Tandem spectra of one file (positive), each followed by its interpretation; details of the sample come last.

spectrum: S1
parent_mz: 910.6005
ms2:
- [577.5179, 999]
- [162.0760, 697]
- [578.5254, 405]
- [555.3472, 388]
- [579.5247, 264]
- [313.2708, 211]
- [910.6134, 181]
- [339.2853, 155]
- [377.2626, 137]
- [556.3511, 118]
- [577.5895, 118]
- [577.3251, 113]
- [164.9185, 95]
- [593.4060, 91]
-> Tentative composition C46H89NO14P+. Elutes at 492 s.
Ranked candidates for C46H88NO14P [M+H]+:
CCCCCCC=CCCCCCCCCCC(=O)OCC(COP(=O)(O)OCC(CO)OC1OC(CO)C(O)C(O)C1N)OC(=O)CCCCCCCCCCCCCCC (0.29)
other (0.71)
Peaks:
578.5254: C33H73NO4P+
577.5895: C39H77O2+
577.5179: C37H69O4+
313.2708: C19H37O3+
162.0760: C6H12NO4+

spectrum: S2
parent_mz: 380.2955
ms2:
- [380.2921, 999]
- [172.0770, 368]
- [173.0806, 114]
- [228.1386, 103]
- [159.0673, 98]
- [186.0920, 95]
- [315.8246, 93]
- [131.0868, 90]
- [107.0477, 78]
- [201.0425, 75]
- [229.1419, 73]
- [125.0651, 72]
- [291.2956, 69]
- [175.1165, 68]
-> Tentative composition C26H38NO+. A better scan would help confirm this. Elutes at 498 s.

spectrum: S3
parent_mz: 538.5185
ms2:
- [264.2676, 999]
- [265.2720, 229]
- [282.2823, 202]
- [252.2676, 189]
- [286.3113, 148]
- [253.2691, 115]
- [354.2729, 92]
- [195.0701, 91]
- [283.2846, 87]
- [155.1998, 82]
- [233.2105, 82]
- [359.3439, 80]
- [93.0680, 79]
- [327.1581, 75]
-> Probably Cer 34:1;O2, C34H67NO3, as [M+H]+. Elutes at 510 s.
Peaks:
286.3113: C18H40NO+
264.2676: C18H34N+
252.2676: C17H34N+
233.2105: C13H29O3+

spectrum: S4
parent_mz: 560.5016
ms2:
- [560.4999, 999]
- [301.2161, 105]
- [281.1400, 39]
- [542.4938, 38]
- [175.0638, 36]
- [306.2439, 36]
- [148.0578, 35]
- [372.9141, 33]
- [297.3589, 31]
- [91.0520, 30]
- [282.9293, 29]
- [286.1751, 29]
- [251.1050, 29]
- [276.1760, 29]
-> The ion is C34H67NNaO3+. This ion alone may not settle the call. Elutes at 547 s.

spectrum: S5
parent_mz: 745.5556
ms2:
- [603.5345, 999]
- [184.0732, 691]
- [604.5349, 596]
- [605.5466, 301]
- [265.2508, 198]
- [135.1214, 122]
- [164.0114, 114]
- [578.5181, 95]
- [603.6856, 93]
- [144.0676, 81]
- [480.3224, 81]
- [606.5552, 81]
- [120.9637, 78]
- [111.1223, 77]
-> Losses from the precursor: C2H8NO4P to 604.5349. No confident formula. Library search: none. Elutes at 571 s.

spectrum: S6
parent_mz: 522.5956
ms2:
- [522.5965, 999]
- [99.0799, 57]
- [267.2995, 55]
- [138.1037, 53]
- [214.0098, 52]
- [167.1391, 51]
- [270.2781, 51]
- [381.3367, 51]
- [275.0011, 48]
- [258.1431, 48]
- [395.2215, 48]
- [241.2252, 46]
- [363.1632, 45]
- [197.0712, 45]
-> Tentative composition C36H76N+. A better scan would help confirm this. Elutes at 584 s.

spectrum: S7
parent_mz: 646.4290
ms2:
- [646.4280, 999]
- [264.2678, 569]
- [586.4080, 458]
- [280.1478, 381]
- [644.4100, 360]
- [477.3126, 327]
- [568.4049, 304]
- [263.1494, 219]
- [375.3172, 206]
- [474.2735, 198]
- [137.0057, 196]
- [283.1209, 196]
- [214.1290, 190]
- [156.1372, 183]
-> Losses from the precursor: C2H4O2 to 586.4080. No confident formula. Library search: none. Elutes at 598 s.

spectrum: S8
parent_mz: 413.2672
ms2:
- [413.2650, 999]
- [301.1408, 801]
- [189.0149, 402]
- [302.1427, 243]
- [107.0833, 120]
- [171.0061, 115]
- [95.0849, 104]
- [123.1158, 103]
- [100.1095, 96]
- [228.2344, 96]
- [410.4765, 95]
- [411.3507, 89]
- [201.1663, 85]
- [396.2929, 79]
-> [M+Na]+ of C24H38O4; a weak lead is Dioctyl Phthalate, CCCCCCCCOC(=O)c1ccccc1C(=O)OCCCCCCCC or something close to it. Likely class: Benzene and substituted derivatives. Elutes at 602 s.
Ranked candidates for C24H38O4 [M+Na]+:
Dioctyl Phthalate, CCCCCCCCOC(=O)c1ccccc1C(=O)OCCCCCCCC (0.32)
Diisooctyl phthalate, CC(C)CCCCCOC(=O)c1ccccc1C(=O)OCCCCCC(C)C (0.11)
CCCCCCC(C)OC(=O)c1ccccc1C(=O)OC(C)CCCCCC (0.05)
2-O-(2-ethylhexyl) 1-O-octyl benzene-1,2-dicarboxylate, CCCCCCCCOC(=O)c1ccccc1C(=O)OCC(CC)CCCC (0.04)
other (0.48)
Peaks:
413.2650: C24H38NaO4+ (precursor)
301.1408: C16H22NaO4+ (C8H16 lost)
189.0149: C8H6NaO4+
123.1158: C9H15+
95.0849: C7H11+

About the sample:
Species: Pseudomonas aeruginosa
Acquired on: maXis
Strain: PA14
Treatment: bicarbonate
Title: Bicarbonate and Pseudomonas 3D
Keywords: 3D Microbial culture
MassIVE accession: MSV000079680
